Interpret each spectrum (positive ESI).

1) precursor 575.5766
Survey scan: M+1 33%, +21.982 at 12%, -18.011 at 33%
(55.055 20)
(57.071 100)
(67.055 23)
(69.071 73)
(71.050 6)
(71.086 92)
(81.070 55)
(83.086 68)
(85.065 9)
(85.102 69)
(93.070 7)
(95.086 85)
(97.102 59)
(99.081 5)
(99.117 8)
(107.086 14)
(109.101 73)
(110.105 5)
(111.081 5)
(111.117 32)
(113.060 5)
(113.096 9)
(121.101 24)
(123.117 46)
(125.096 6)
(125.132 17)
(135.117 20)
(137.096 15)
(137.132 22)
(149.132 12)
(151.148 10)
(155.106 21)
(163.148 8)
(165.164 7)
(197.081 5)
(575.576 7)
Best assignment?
Small ions: 165.164 C12H21+, 151.148 C11H19+, 149.132 C11H17+, 137.132 C10H17+, 135.117 C10H15+, 125.132 C9H17+, 125.096 C8H13O+, 121.101 C9H13+, 113.096 C7H13O+, 111.117 C8H15+, 111.081 C7H11O+, 109.101 C8H13+, 107.086 C8H11+, 99.117 C7H15+, 99.081 C6H11O+, 97.102 C7H13+, 95.086 C7H11+, 93.070 C7H9+, 85.102 C6H13+, 85.065 C5H9O+, 83.086 C6H11+, 81.070 C6H9+, 71.086 C5H11+, 71.050 C4H7O+, 69.071 C5H9+, 67.055 C5H7+. Elutes at 20.0 min. Energy setting: 30.

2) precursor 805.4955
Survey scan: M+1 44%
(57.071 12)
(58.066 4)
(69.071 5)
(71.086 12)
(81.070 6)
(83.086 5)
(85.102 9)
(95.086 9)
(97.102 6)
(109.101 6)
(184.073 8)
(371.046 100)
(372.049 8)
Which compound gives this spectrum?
Small ions: 109.101 C8H13+, 97.102 C7H13+, 95.086 C7H11+, 85.102 C6H13+, 83.086 C6H11+, 81.070 C6H9+, 71.086 C5H11+, 69.071 C5H9+. Elutes at 19.9 min. Energy setting: 30.

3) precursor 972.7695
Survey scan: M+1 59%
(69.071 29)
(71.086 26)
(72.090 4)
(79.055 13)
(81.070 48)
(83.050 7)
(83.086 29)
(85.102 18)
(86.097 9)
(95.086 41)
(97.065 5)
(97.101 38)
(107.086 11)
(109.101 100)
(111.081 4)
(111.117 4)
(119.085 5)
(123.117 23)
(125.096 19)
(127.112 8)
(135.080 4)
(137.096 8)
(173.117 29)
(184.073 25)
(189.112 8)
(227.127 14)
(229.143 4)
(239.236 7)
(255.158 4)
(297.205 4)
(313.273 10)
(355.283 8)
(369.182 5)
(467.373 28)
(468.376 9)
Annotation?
Small ions: 127.112 C8H15O+, 125.096 C8H13O+, 109.101 C8H13+, 107.086 C8H11+, 97.101 C7H13+, 95.086 C7H11+, 86.097 C5H12N+, 85.102 C6H13+, 83.086 C6H11+, 83.050 C5H7O+, 81.070 C6H9+, 79.055 C6H7+, 71.086 C5H11+, 69.071 C5H9+. Elutes at 20.0 min. Energy setting: 30.

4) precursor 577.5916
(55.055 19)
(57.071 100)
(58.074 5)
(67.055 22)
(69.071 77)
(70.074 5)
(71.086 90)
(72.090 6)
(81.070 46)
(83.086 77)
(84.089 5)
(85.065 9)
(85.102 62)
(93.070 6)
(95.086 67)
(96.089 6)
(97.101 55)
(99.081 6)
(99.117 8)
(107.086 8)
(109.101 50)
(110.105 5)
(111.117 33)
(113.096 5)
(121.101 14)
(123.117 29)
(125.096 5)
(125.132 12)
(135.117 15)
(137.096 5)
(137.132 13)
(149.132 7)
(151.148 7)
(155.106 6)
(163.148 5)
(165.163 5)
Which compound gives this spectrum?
Ion formula probably C39H77O2+. This ion alone may not settle the call. (p = 0.67) The spectrum may be mixed. Elutes at 19.9 min. Energy setting: 30.
Peak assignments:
- 55.055 C4H7+
- 57.071 C4H9+
- 67.055 C5H7+
- 69.071 C5H9+
- 71.086 C5H11+
- 81.070 C6H9+
- 83.086 C6H11+
- 85.065 C5H9O+
- 85.102 C6H13+
- 93.070 C7H9+
- 95.086 C7H11+
- 97.101 C7H13+
- 99.081 C6H11O+
- 99.117 C7H15+
- 107.086 C8H11+
- 109.101 C8H13+
- 111.117 C8H15+
- 113.096 C7H13O+
- 121.101 C9H13+
- 125.096 C8H13O+
- 125.132 C9H17+
- 135.117 C10H15+
- 137.096 C9H13O+
- 137.132 C10H17+
- 149.132 C11H17+
- 151.148 C11H19+
- 155.106 C9H15O2+
- 163.148 C12H19+
- 165.163 C12H21+

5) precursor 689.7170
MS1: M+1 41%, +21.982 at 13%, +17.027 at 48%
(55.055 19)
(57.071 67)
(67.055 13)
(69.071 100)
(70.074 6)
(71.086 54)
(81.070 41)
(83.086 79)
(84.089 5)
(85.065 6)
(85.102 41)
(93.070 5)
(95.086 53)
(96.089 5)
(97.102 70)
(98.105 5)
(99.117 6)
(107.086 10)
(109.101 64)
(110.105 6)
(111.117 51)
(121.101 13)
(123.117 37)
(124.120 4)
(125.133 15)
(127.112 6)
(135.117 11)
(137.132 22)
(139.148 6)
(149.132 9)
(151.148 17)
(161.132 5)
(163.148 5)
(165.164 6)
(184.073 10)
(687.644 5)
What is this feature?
Formula candidates: C47H93O2+, score 0.88. If right, neutral C47H92O2, [M+H]+. Assuming C47H93O2+: assigned ions: 165.164 C12H21+, 163.148 C12H19+, 161.132 C12H17+, 151.148 C11H19+, 149.132 C11H17+, 139.148 C10H19+, 137.132 C10H17+, 135.117 C10H15+, 127.112 C8H15O+, 125.133 C9H17+, 121.101 C9H13+, 111.117 C8H15+, 109.101 C8H13+, 107.086 C8H11+, 99.117 C7H15+, 97.102 C7H13+, 95.086 C7H11+, 93.070 C7H9+, 85.102 C6H13+, 85.065 C5H9O+, 83.086 C6H11+, 81.070 C6H9+, 71.086 C5H11+, 69.071 C5H9+, 67.055 C5H7+, 57.071 C4H9+, 55.055 C4H7+. Elutes at 20.0 min. Energy setting: 30.

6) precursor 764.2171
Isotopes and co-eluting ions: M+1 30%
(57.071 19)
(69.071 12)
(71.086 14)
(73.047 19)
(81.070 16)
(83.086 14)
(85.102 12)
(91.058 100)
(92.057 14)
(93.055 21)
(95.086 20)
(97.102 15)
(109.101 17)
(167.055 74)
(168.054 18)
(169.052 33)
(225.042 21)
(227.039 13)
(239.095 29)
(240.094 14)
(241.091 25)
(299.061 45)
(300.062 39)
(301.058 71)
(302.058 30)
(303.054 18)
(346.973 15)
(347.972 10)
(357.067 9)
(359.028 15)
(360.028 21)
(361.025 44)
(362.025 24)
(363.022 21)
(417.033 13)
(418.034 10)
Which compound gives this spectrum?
Small ions: 109.101 C8H13+, 97.102 C7H13+, 95.086 C7H11+, 93.055 C3H9O3+, 85.102 C6H13+, 83.086 C6H11+, 81.070 C6H9+, 71.086 C5H11+, 69.071 C5H9+. Elutes at 19.9 min. Energy setting: 30.

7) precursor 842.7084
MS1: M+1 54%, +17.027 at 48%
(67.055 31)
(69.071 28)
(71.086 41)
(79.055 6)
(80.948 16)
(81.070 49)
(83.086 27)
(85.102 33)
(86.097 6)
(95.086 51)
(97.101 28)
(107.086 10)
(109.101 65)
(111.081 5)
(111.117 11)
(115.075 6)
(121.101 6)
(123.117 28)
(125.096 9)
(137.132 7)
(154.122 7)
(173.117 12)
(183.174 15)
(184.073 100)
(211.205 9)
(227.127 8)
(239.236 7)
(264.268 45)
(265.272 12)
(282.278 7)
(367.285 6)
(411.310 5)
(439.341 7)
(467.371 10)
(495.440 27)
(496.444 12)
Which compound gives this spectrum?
Small ions: 137.132 C10H17+, 125.096 C8H13O+, 121.101 C9H13+, 115.075 C6H11O2+, 111.117 C8H15+, 111.081 C7H11O+, 109.101 C8H13+, 107.086 C8H11+, 97.101 C7H13+, 95.086 C7H11+, 86.097 C5H12N+, 85.102 C6H13+, 83.086 C6H11+, 81.070 C6H9+, 79.055 C6H7+, 71.086 C5H11+, 69.071 C5H9+, 67.055 C5H7+. Elutes at 19.9 min. Energy setting: 30.

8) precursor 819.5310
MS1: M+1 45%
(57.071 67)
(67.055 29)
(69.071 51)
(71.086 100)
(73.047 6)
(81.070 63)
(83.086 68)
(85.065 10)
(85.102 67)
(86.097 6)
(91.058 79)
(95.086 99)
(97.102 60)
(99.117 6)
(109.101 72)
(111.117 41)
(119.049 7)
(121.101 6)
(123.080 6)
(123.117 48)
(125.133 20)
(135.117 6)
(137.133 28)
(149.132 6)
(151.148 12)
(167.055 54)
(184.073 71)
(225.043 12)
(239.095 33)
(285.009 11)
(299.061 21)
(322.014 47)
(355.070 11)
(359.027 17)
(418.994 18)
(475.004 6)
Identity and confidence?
Small ions: 151.148 C11H19+, 149.132 C11H17+, 137.133 C10H17+, 135.117 C10H15+, 125.133 C9H17+, 123.080 C8H11O+, 121.101 C9H13+, 111.117 C8H15+, 109.101 C8H13+, 99.117 C7H15+, 97.102 C7H13+, 95.086 C7H11+, 86.097 C5H12N+, 85.102 C6H13+, 85.065 C5H9O+, 83.086 C6H11+, 81.070 C6H9+, 71.086 C5H11+, 69.071 C5H9+, 67.055 C5H7+. Elutes at 19.9 min. Energy setting: 30.

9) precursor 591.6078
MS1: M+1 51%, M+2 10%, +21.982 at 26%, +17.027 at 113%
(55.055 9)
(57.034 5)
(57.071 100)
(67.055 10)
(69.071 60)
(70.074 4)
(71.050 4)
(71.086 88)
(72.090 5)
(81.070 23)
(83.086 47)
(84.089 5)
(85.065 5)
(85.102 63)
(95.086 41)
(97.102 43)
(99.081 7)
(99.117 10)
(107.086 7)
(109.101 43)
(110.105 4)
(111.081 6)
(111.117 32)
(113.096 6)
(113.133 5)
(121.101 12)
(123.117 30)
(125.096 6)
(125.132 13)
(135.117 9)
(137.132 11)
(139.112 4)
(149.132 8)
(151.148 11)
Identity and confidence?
Small ions: 151.148 C11H19+, 149.132 C11H17+, 137.132 C10H17+, 135.117 C10H15+, 125.132 C9H17+, 125.096 C8H13O+, 121.101 C9H13+, 113.133 C8H17+, 113.096 C7H13O+, 111.117 C8H15+, 111.081 C7H11O+, 109.101 C8H13+, 107.086 C8H11+, 99.117 C7H15+, 99.081 C6H11O+, 97.102 C7H13+, 95.086 C7H11+, 85.102 C6H13+, 85.065 C5H9O+, 83.086 C6H11+, 81.070 C6H9+, 71.086 C5H11+, 69.071 C5H9+. Elutes at 20.0 min. Energy setting: 30.

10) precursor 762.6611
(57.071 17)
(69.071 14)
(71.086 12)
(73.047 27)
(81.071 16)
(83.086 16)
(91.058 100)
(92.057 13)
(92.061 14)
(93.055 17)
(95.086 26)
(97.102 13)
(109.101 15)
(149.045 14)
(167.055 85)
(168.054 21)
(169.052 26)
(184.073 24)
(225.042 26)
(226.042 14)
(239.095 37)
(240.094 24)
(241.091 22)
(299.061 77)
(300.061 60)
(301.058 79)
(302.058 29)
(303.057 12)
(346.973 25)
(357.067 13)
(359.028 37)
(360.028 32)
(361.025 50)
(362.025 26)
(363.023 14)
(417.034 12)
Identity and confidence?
Small ions: 109.101 C8H13+, 97.102 C7H13+, 95.086 C7H11+, 93.055 C3H9O3+, 83.086 C6H11+, 81.071 C6H9+, 71.086 C5H11+. The spectrum may be mixed. Elutes at 20.0 min. Energy setting: 30.

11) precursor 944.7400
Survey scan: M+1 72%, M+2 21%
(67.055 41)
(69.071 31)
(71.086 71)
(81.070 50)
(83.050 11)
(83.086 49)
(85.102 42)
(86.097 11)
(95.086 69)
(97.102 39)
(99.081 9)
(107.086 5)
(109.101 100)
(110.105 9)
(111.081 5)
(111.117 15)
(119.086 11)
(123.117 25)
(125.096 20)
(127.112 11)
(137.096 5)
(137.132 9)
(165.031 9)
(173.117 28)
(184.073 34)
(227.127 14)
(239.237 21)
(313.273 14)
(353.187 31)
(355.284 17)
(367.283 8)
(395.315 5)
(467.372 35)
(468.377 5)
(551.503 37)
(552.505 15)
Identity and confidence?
Small ions: 173.117 C9H17O3+, 137.132 C10H17+, 127.112 C8H15O+, 125.096 C8H13O+, 119.086 C9H11+, 111.117 C8H15+, 111.081 C7H11O+, 109.101 C8H13+, 99.081 C6H11O+, 97.102 C7H13+, 95.086 C7H11+, 86.097 C5H12N+, 85.102 C6H13+, 83.086 C6H11+, 83.050 C5H7O+, 81.070 C6H9+, 71.086 C5H11+, 69.071 C5H9+, 67.055 C5H7+. Elutes at 20.0 min. Energy setting: 30.

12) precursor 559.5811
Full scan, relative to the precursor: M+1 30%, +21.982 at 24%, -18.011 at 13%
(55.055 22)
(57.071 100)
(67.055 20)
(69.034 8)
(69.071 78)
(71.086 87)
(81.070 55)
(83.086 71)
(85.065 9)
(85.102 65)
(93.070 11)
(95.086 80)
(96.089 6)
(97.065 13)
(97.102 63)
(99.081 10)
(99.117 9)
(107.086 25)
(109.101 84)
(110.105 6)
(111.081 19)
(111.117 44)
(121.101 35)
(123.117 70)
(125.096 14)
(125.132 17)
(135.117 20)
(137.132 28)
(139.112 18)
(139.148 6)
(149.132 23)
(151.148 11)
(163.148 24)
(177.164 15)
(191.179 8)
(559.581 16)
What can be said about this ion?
Ion formula probably C39H75O+. (p = 0.75). Elutes at 20.0 min. Energy setting: 30.
Peak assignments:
- 55.055 C4H7+
- 57.071 C4H9+
- 67.055 C5H7+
- 69.034 C4H5O+
- 69.071 C5H9+
- 71.086 C5H11+
- 81.070 C6H9+
- 83.086 C6H11+
- 85.065 C5H9O+
- 85.102 C6H13+
- 93.070 C7H9+
- 95.086 C7H11+
- 97.065 C6H9O+
- 97.102 C7H13+
- 99.081 C6H11O+
- 99.117 C7H15+
- 107.086 C8H11+
- 109.101 C8H13+
- 111.081 C7H11O+
- 111.117 C8H15+
- 121.101 C9H13+
- 125.096 C8H13O+
- 125.132 C9H17+
- 135.117 C10H15+
- 137.132 C10H17+
- 139.112 C9H15O+
- 139.148 C10H19+
- 149.132 C11H17+
- 151.148 C11H19+
- 163.148 C12H19+
- 177.164 C13H21+
- 191.179 C14H23+
- 559.581 precursor

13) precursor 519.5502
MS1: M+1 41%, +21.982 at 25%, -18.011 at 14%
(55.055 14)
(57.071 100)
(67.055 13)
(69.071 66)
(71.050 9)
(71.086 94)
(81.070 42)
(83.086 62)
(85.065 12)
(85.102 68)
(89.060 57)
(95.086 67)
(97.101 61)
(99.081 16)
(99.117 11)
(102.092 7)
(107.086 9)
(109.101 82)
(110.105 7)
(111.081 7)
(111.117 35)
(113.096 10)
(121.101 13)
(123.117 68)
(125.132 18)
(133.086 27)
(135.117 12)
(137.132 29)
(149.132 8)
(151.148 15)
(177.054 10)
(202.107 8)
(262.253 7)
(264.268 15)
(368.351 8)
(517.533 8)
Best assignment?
Small ions: 151.148 C11H19+, 149.132 C11H17+, 137.132 C10H17+, 135.117 C10H15+, 125.132 C9H17+, 121.101 C9H13+, 113.096 C7H13O+, 111.117 C8H15+, 111.081 C7H11O+, 109.101 C8H13+, 107.086 C8H11+, 102.092 C5H12NO+, 99.117 C7H15+, 99.081 C6H11O+, 97.101 C7H13+, 95.086 C7H11+, 89.060 C4H9O2+, 85.102 C6H13+, 85.065 C5H9O+, 83.086 C6H11+, 81.070 C6H9+, 71.086 C5H11+, 71.050 C4H7O+, 69.071 C5H9+, 67.055 C5H7+. Possible markers: 89.060 (polyethylene glycol unit). Elutes at 20.0 min. Energy setting: 30.

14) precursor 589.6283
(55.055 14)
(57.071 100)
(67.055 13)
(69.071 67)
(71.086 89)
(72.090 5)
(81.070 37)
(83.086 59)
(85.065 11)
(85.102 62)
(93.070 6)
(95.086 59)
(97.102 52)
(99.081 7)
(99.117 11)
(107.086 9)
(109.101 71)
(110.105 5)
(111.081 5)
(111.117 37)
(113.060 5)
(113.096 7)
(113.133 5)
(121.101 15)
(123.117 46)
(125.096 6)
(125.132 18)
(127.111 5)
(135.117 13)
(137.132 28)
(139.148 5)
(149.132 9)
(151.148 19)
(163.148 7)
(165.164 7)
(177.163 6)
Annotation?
Small ions: 165.164 C12H21+, 163.148 C12H19+, 151.148 C11H19+, 149.132 C11H17+, 137.132 C10H17+, 135.117 C10H15+, 125.132 C9H17+, 121.101 C9H13+, 113.096 C7H13O+, 111.117 C8H15+, 111.081 C7H11O+, 109.101 C8H13+, 107.086 C8H11+, 99.117 C7H15+, 99.081 C6H11O+, 97.102 C7H13+, 95.086 C7H11+, 93.070 C7H9+, 85.102 C6H13+, 85.065 C5H9O+, 83.086 C6H11+, 81.070 C6H9+, 71.086 C5H11+, 69.071 C5H9+, 67.055 C5H7+. The spectrum may be mixed. Elutes at 20.0 min. Energy setting: 30.

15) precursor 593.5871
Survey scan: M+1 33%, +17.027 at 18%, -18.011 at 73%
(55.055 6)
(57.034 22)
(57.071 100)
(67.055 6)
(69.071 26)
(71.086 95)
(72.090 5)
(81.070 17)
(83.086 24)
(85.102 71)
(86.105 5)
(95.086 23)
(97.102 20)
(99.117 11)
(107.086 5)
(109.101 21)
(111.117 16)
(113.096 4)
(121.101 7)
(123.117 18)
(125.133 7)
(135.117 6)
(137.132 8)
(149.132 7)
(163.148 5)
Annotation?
Small ions: 149.132 C11H17+, 137.132 C10H17+, 135.117 C10H15+, 125.133 C9H17+, 121.101 C9H13+, 111.117 C8H15+, 109.101 C8H13+, 99.117 C7H15+, 97.102 C7H13+, 95.086 C7H11+, 85.102 C6H13+, 83.086 C6H11+, 81.070 C6H9+, 71.086 C5H11+, 69.071 C5H9+, 67.055 C5H7+. Elutes at 19.9 min. Energy setting: 30.

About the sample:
Species: Cricetulus griseus
Acquired on: Thermo Q Exactive Orbitrap
This injection: material: Golgi membrane from CHO cells; extract: acidified chloroform/methanol (1:2); chromatography: Reversed phase; ACQUITY BEH C8 column (2.1 × 100 mm, 1.7 µm); Golgi membrane sample
Study: Analysis of short chain phosphatidylcholine (PC) on the Golgi membrane
